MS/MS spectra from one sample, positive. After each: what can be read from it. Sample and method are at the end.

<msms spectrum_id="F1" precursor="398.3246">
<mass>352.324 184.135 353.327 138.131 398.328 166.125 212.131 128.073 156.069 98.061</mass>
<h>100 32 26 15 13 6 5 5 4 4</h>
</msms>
Ion formula probably C23H44NO4+. Confidence 0.75. Retention time: 7.4 min.

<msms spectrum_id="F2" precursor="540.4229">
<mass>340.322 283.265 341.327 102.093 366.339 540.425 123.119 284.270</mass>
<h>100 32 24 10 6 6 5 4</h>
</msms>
Ion C31H58NO6+, likely [M+H]+ of C31H57NO6; structure open. Class: Fatty Acyls. Confidence 0.81. Retention time: 8.4 min.
Candidates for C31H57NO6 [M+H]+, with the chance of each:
  CCCCCCCCCCCCCCCC(=O)OCCN1C(C)(C)CC(OC(=O)CCC(=O)O)CC1(C)C (in silico) 0.23
  not listed 0.77

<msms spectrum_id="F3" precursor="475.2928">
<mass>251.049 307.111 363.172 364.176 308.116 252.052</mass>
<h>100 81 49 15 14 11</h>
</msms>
[M+H]+ of C28H43O4P; best candidate, uncertain: bis(2,4-ditert-butylphenyl) hydrogen phosphate, CC(C)(C)c1ccc(OP(=O)(O)Oc2ccc(C(C)(C)C)cc2C(C)(C)C)c(C(C)(C)C)c1. Class: Organic phosphoric acids and derivatives. Confidence 0.56. Retention time: 8.7 min.
Candidates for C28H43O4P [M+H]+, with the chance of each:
  bis(2,4-ditert-butylphenyl) hydrogen phosphate, CC(C)(C)c1ccc(OP(=O)(O)Oc2ccc(C(C)(C)C)cc2C(C)(C)C)c(C(C)(C)C)c1 0.56
  not listed 0.44

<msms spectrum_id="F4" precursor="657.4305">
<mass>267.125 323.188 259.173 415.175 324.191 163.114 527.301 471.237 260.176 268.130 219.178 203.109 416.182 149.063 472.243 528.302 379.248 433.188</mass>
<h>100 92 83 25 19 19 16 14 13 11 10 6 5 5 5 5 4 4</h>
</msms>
[M+H]+ of C39H60O8, probably CC(C)(C)c1cc(CCC(=O)OCC(CO)(CO)COC(=O)CCc2cc(C(C)(C)C)c(O)c(C(C)(C)C)c2)cc(C(C)(C)C)c1O. Confidence 0.74. Retention time: 9.1 min.
Candidates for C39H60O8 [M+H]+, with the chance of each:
  CC(C)(C)c1cc(CCC(=O)OCC(CO)(CO)COC(=O)CCc2cc(C(C)(C)C)c(O)c(C(C)(C)C)c2)cc(C(C)(C)C)c1O 0.74
  not listed 0.26

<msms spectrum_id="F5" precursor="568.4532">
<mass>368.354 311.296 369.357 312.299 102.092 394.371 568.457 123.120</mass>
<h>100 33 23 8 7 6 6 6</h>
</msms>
Fragment formulas: 394.371 C25H48NO2+, 368.354 C23H46NO2+, 311.296 C20H39O2+, 102.092 C5H12NO+. Ion C33H62NO6+, likely [M+H]+ of C33H61NO6; structure open. Confidence 0.85. Retention time: 9.1 min.
Candidates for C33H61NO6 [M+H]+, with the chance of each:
  CCCCCCCCCCCCCCCCCC(=O)OCCN1C(C)(C)CC(OC(=O)CCC(=O)O)CC1(C)C (in silico) 0.21
  not listed 0.79

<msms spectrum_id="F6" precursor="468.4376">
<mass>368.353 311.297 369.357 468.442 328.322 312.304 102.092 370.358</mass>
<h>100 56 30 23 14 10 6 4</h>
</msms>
Fragment formulas: 368.353 C23H46NO2+, 328.322 C20H42NO2+, 311.297 C20H39O2+, 102.092 C5H12NO+. [M+H]+ of C29H57NO3; a weak lead is CCCCCCCCCCCCCCCCCC(=O)OCCN1C(C)(C)CC(O)CC1(C)C or something close to it. Class: Fatty Acyls. Confidence 0.62. Retention time: 9.2 min.
Candidates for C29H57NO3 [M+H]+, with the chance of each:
  CCCCCCCCCCCCCCCCCC(=O)OCCN1C(C)(C)CC(O)CC1(C)C 0.62
  not listed 0.38

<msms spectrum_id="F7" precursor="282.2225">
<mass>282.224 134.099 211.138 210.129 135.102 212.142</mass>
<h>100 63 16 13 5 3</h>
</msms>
Fragments: 210.129 C15H16N+, 134.099 C9H12N+. [M+H]+ of C20H27N; best candidate, uncertain: N-phenyl-4-(2,4,4-trimethylpentan-2-yl)aniline, CC(C)(C)CC(C)(C)c1ccc(Nc2ccccc2)cc1. Class: Benzene and substituted derivatives. Confidence 0.58. Retention time: 9.3 min.
Candidates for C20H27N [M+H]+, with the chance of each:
  N-phenyl-4-(2,4,4-trimethylpentan-2-yl)aniline, CC(C)(C)CC(C)(C)c1ccc(Nc2ccccc2)cc1 0.58
  DBDPA, CC(C)(C)c1ccc(Nc2ccc(C(C)(C)C)cc2)cc1 0.10
  4-(2-methylheptan-2-yl)-N-phenylaniline, CCCCCC(C)(C)c1ccc(Nc2ccccc2)cc1 0.06
  not listed 0.26

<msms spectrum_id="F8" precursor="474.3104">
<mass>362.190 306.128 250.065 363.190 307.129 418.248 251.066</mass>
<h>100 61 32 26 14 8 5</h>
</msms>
Ion formula probably C28H45NO3P+. Class: Benzene and substituted derivatives. Confidence 0.72. Retention time: 9.7 min.
Candidates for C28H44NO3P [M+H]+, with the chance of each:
  CC(C)(C)c1ccc(OP(N)(=O)Oc2ccc(C(C)(C)C)cc2C(C)(C)C)c(C(C)(C)C)c1 (in silico) 0.18
  not listed 0.82

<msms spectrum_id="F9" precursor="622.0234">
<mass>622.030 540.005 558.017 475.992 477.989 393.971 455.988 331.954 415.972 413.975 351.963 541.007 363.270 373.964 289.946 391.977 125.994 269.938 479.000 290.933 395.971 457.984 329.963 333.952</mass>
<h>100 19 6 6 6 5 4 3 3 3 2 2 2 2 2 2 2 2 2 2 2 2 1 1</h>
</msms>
Likely inorganic or metal-containing ion. This scan alone may not settle the call. Confidence 0.76. Retention time: 9.7 min.

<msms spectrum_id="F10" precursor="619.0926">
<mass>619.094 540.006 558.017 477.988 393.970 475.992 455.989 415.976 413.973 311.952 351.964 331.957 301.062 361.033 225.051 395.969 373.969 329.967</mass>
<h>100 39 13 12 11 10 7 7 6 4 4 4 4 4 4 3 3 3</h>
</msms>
Likely inorganic or metal-containing ion. This scan alone may not settle the call. Confidence 0.76. Retention time: 10.1 min.

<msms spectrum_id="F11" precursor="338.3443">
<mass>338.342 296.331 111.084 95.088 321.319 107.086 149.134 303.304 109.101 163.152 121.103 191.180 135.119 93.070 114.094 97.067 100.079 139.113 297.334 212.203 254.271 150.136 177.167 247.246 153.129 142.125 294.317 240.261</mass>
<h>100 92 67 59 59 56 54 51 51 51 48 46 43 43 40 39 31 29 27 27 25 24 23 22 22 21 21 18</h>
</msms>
Peaks explained: 321.319 C22H41O+, 296.331 C20H42N+, 107.086 C8H11+, 95.088 C7H11+. A weak lead: FA 22:1 amide, C22H43NO, [M+H]+. Confidence 0.56. Retention time: 10.6 min.

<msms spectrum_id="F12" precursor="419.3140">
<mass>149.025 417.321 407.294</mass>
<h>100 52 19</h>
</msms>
Ion formula probably C26H43O4+. Confidence 0.52. Retention time: 10.9 min.

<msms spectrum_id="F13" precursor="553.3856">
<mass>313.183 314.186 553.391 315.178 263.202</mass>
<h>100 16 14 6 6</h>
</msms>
Ion formula probably C30H58NaO5S+. This scan alone may not settle the call. Confidence 0.59. Retention time: 11.5 min.
Candidates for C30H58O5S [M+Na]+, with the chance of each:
  Didodecyl 3,3'-sulphinylbispropionate, CCCCCCCCCCCCOC(=O)CC[S+]([O-])CCC(=O)OCCCCCCCCCCCC 0.20
  not listed 0.80

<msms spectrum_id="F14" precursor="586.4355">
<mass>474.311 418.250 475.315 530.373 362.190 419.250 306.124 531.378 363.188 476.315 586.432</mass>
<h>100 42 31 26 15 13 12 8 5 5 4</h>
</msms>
Fragment formulas: 530.373 C32H53NO3P+, 474.311 C28H45NO3P+, 418.250 C24H37NO3P+, 362.190 C20H29NO3P+, 306.124 C16H21NO3P+. Ion C36H61NO3P+, likely [M+H]+ of C36H60NO3P; structure open. Class: Benzene and substituted derivatives. Confidence 0.83. Retention time: 11.8 min.
Candidates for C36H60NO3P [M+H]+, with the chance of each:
  CCCCN(CCCC)P(=O)(Oc1ccc(C(C)(C)C)cc1C(C)(C)C)Oc1ccc(C(C)(C)C)cc1C(C)(C)C (in silico) 0.11
  CC(C)(C)c1cc(C(C)(C)C)c(OP(N)(=O)Oc2c(C(C)(C)C)cc(C(C)(C)C)cc2C(C)(C)C)c(C(C)(C)C)c1 (in silico) 0.03
  not listed 0.86

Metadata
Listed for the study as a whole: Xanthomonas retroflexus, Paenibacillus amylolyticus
Acquired on: microTOF LC
This injection: medium: 50% tryptic soy agar; extract: pooled methanol, butanol and ethyl acetate; time: 24 h
Study: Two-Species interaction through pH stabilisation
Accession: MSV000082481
